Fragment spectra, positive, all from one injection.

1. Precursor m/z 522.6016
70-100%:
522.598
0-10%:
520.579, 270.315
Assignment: Best ion formula, uncertain: C36H76N+. A better scan would help confirm this. Retention time: 667 s.

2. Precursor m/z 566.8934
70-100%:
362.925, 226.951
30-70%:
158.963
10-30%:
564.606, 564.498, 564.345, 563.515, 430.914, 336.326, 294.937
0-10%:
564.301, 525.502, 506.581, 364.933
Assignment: Reads as inorganic or metal-containing ion. A better scan would help confirm this. Confidence 0.67. Retention time: 668 s.

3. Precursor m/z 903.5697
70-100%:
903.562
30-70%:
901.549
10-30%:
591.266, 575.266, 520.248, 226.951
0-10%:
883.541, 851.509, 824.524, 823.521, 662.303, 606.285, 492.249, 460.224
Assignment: Likely formula C55H74N4O7 ([M+H]+, ion C55H75N4O7+). A better scan would help confirm this. Confidence 0.76. Retention time: 676 s.
Candidates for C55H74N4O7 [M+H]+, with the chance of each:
  9% C=Cc1c(C)c2cc3nc(c4c5nc(cc6[nH]c(cc1[nH]2)c(C)c6CC)C(C)=C5C(=O)OC4(O)C(=O)OC)C(CCC(=O)OCC=C(C)CCCC(C)CCCC(C)CCCC(C)C)C3C
  3% CCC1=C(C)C2=NC1=CC1=C(C)C3=C(O)C(O)(C(=O)OC)C(=C4NC(=CC5=NC(=C2)C(C(C)=O)=C5C)C(C)C4CCC(=O)OCC=C(C)CCCC(C)CCCC(C)CCCC(C)C)C3=N1
  88% none of these
Fragment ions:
  m/z 575.266 C35H35N4O4+
  m/z 591.266 C35H35N4O5+
  m/z 606.285 C38H40NO6+
  m/z 851.509 C54H67N4O5+
  m/z 903.562 precursor

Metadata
Sample origin: Cyanobacteria
Mass spectrometer: maXis
Study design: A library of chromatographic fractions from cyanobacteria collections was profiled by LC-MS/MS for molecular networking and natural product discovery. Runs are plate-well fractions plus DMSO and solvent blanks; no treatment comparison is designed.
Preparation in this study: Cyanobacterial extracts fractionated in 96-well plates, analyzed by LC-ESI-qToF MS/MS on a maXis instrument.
Method: LC-ESI-qToF MS/MS, maXis
Study: Cyanobacteria
